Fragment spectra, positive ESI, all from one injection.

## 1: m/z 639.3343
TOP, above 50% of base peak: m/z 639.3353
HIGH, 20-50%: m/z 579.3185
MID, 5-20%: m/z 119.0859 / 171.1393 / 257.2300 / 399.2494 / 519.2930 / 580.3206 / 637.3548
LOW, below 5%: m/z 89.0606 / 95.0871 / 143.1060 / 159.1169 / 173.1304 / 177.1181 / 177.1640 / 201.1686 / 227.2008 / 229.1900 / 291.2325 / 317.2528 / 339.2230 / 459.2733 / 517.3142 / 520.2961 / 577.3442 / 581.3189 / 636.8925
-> Tentative composition C31H52NaO12+. This scan alone may not settle the call. Retention time: 6.5 min.
Peaks:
- 639.3353 C31H52NaO12+ precursor
- 580.3206 C29H49NaO10+•
- 579.3185 C31H47O10+
- 519.2930 C27H44NaO8+
- 517.3142 C28H46NaO7+
- 459.2733 C25H40NaO6+
- 399.2494 C23H36NaO4+
- 291.2325 C19H31O2+
- 227.2008 C14H27O2+
- 177.1640 C13H21+
- 159.1169 C12H15+
- 143.1060 C8H15O2+
- 119.0859 C9H11+
- 89.0606 C4H9O2+

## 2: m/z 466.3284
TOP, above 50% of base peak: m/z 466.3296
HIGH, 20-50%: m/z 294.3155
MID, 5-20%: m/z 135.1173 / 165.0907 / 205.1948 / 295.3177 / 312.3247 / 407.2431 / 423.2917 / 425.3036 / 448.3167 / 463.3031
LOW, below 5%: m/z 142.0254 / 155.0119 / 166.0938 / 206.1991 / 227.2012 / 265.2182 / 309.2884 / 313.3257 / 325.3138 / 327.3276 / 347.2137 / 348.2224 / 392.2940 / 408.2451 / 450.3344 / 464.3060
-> Tentatively the lipid LPE O-18:1 (C23H48NO6P, [M+H]+). Retention time: 6.5 min.

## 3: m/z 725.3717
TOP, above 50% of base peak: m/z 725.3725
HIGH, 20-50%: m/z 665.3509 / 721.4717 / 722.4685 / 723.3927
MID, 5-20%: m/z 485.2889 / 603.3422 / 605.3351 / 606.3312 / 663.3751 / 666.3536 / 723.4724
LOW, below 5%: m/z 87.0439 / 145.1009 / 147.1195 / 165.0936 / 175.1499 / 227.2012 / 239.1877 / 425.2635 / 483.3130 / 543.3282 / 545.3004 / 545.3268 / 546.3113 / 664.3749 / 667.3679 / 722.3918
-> Tentative composition C35H58NaO14+. This scan alone may not settle the call. Retention time: 6.5 min.

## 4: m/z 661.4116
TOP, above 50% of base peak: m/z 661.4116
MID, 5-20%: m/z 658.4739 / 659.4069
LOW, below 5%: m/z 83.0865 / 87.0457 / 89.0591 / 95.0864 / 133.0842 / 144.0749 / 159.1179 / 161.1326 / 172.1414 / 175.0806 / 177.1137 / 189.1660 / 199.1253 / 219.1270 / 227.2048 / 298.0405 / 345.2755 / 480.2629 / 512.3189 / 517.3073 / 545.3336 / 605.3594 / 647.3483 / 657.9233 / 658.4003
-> Tentative composition C32H62NaO12+. Another ion of the same compound would help confirm this. Retention time: 6.6 min.

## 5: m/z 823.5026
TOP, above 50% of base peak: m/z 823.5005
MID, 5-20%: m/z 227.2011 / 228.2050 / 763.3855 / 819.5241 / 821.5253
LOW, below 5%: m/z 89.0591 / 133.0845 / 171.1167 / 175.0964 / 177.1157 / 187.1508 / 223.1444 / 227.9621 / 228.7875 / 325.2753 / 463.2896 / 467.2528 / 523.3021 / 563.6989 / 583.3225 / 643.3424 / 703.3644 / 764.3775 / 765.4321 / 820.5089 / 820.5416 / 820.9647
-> Ion formula C39H76NaO16+; adduct and structure open. Another ion of the same compound would help confirm this. Retention time: 6.6 min.

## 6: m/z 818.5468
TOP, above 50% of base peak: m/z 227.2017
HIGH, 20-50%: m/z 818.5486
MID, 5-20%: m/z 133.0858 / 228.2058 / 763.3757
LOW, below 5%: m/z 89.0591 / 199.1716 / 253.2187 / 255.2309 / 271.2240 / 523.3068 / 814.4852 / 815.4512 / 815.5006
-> Ion formula C39H80NO16+; adduct and structure open. This scan alone may not settle the call. Retention time: 6.6 min.

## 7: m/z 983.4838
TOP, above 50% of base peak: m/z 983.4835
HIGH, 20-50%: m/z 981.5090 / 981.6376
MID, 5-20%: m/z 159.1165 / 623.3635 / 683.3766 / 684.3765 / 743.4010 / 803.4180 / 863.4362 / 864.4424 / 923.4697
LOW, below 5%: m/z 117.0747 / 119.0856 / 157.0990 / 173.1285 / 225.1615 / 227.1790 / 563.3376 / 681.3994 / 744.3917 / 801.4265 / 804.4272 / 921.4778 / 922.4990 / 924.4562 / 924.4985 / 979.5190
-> Tentative composition C47H76NaO20+. This scan alone may not settle the call. Retention time: 6.6 min.

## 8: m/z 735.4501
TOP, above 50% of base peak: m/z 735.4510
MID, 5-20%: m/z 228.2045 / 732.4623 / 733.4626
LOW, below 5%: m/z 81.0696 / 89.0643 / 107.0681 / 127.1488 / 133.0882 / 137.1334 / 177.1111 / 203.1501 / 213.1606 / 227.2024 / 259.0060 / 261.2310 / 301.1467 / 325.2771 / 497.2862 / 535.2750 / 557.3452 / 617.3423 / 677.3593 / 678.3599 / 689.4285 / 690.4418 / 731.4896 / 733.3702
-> Tentative composition C35H68NaO14+. Another ion of the same compound would help confirm this. Retention time: 6.6 min.

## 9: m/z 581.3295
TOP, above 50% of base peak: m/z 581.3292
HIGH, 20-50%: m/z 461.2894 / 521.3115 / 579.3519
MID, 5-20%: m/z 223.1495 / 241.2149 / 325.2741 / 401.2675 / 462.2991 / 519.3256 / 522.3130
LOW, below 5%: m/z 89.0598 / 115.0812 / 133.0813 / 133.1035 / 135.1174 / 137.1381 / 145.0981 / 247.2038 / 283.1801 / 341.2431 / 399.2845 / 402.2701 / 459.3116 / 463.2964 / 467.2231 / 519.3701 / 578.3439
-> Tentative composition C31H49O10+. This scan alone may not settle the call. Retention time: 6.6 min.
Peaks:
- 581.3292 C31H49O10+ precursor
- 521.3115 C29H45O8+
- 462.2991 C27H42O6+•
- 461.2894 C27H41O6+
- 459.3116 C28H43O5+
- 401.2675 C25H37O4+
- 325.2741 C20H37O3+
- 135.1174 C10H15+
- 89.0598 C4H9O2+

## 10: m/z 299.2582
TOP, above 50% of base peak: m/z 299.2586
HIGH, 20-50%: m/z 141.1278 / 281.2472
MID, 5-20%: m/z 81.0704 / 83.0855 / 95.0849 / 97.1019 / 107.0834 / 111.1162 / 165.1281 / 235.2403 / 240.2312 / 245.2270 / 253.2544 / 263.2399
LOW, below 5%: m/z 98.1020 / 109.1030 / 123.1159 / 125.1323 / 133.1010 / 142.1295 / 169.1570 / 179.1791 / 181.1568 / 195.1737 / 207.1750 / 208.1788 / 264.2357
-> Ion C18H35O3+, likely [M+H]+ of C18H34O3; structure open. Retention time: 6.6 min.
Peaks:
- 299.2586 C18H35O3+ precursor
- 281.2472 C18H33O2+
- 245.2270 C18H29+
- 195.1737 C13H23O+
- 179.1791 C13H23+
- 141.1278 C9H17O+
- 125.1323 C9H17+
- 123.1159 C9H15+
- 111.1162 C8H15+
- 97.1019 C7H13+
- 95.0849 C7H11+
- 83.0855 C6H11+
- 81.0704 C6H9+
Ranked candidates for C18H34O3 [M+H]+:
- 10-Oxooctadecanoic acid, CCCCCCCCC(=O)CCCCCCCCC(=O)O: 26%
- FA 18:1+1O, CCCCCCCCC1OC1CCCCCCCC(=O)O: 5%
- not listed: 69%

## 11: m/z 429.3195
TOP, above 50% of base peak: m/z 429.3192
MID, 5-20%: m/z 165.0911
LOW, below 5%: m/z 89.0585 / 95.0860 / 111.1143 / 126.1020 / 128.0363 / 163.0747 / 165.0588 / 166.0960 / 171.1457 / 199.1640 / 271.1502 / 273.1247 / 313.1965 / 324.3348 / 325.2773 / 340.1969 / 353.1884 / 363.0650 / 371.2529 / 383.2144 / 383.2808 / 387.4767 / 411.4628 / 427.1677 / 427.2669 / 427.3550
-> Tentative composition C24H45O6+. This scan alone may not settle the call. Retention time: 6.6 min.
Peaks:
- 429.3192 C24H45O6+ precursor
- 383.2808 C22H39O5+
- 165.0911 C10H13O2+
- 163.0747 C10H11O2+
- 95.0860 C7H11+

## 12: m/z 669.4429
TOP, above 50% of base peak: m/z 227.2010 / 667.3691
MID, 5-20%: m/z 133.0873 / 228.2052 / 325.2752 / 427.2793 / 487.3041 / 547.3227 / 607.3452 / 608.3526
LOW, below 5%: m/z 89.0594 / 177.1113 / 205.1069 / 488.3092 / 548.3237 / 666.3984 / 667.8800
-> Ion C33H65O13+, likely [M+H]+ of C33H64O13; structure open. Retention time: 6.7 min.
Peaks:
- 325.2752 C20H37O3+
- 227.2010 C14H27O2+
- 205.1069 C9H17O5+
- 89.0594 C4H9O2+
Ranked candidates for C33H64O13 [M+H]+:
- CCCCCCCCCCCC(=O)OCCOCCOCCOCCOCCOCCOCCOCCOCCOCCC(=O)O: 34%
- CCCCCCCCCCCC(=O)OCCOCCOCCOCCOCCOCCOCCOCCOCCOCC(=O)OC: 23%
- not listed: 43%

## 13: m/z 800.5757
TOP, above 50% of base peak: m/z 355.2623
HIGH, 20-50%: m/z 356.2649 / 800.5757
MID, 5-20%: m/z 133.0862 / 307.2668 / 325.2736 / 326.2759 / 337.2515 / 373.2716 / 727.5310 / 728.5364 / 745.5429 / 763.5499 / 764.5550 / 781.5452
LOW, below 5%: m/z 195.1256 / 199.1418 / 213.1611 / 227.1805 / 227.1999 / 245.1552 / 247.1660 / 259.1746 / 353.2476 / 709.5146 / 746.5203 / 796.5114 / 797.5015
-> Tentatively CC(CCC(=O)OC1CCC2(C)C(C1)CC(O)C1C2CC(O)C2(C)C(C(C)CCC(=O)O)CCC12)C1CCC2C3C(O)CC4CC(O)CCC4(C)C3CC(O)C12C (C48H78O9, [M+H]+). What was isolated is the M+1 isotope of that ion. Retention time: 6.7 min.

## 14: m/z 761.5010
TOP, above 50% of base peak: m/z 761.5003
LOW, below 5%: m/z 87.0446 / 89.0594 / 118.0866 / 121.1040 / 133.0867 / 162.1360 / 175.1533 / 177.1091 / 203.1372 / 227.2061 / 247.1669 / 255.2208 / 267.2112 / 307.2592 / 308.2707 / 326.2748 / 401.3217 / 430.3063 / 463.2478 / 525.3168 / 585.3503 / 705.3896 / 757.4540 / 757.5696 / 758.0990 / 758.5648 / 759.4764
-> Fragments with one fitting formula: 118.0866 C5H12NO2+, 89.0594 C4H9O2+, 87.0446 C4H7O2+. Commonly read as 89.0594 (polyethylene glycol unit), though other structures fit. No confident formula. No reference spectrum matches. Retention time: 6.7 min.

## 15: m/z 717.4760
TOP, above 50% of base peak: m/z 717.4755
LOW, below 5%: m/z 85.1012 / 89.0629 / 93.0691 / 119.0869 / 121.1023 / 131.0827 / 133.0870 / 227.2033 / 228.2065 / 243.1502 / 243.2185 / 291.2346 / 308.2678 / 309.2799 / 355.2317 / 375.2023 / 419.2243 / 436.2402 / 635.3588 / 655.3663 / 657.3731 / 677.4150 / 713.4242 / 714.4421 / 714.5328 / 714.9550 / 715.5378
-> Tentative composition C38H69O12+. This scan alone may not settle the call. Retention time: 6.7 min.

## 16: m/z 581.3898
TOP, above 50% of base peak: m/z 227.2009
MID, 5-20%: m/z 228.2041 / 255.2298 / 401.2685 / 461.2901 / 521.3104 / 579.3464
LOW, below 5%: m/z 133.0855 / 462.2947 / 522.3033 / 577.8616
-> [M+H]+ of C29H56O11; a weak lead is CCCCCCCCCCCC(=O)OCCOCCOCCOCCOCCOCCOCCOCCC(=O)O or something close to it. Retention time: 6.7 min.
Peaks:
- 227.2009 C14H27O2+
Ranked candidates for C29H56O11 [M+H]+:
- CCCCCCCCCCCC(=O)OCCOCCOCCOCCOCCOCCOCCOCCC(=O)O: 35%
- CCCCCCCCCCCC(=O)OCCOCCOCCOCCOCCOCCOCCOCC(=O)OC: 14%
- not listed: 51%

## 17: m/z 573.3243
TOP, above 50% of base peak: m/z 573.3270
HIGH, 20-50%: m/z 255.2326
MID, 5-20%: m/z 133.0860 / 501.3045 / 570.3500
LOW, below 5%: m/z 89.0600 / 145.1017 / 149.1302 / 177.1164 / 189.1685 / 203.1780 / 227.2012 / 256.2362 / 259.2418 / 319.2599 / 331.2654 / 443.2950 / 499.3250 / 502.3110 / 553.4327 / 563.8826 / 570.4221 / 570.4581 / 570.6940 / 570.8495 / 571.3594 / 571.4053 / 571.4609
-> Fragments with one fitting formula: 145.1017 C11H13+, 89.0600 C4H9O2+. No confident formula. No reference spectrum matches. Retention time: 6.7 min.

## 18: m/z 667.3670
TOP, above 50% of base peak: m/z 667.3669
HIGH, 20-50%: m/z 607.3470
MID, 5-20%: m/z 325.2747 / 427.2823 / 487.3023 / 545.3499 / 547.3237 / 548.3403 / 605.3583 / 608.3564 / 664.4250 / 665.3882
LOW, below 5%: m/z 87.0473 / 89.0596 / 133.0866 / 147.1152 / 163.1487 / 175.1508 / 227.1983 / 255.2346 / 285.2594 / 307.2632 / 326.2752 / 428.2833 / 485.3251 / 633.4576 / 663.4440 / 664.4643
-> Precursor loses C2H4O2 to 607.3470, C6H12O6 to 487.3023. Fragments with one fitting formula: 163.1487 C12H19+, 89.0596 C4H9O2+. No confident formula. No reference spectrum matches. Retention time: 6.7 min.

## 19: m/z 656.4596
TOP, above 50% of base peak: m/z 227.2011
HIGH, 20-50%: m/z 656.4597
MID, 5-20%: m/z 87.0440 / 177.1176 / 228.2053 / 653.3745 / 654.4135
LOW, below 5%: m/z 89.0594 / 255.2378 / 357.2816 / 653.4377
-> Tentative composition C32H66NO12+. This scan alone may not settle the call. Retention time: 6.7 min.
Peaks:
- 656.4597 C32H66NO12+ precursor
- 227.2011 C14H27O2+
- 87.0440 C4H7O2+

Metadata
Source: Homo sapiens
MS platform: maXis
Study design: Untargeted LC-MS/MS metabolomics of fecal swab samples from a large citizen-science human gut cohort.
Clinical group: unhealthy (not otherwise specified)
Extract: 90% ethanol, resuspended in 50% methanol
Material: feces
Study: AmericanGut3K dataset
